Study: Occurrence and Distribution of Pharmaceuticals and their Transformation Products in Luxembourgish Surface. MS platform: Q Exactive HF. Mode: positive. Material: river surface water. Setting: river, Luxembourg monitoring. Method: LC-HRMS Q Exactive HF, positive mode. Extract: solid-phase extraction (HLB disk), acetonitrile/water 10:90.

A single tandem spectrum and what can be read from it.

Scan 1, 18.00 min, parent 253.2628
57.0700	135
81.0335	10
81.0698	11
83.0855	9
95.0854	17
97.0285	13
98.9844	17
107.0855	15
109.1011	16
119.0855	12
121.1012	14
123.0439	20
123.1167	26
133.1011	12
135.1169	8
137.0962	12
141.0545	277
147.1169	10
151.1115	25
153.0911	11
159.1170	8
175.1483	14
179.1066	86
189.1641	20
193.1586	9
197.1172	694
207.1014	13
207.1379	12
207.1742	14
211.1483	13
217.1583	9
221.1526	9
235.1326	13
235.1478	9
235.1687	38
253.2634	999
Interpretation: By mass alone: 57.0700 C4H9+. Formula: undetermined. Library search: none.
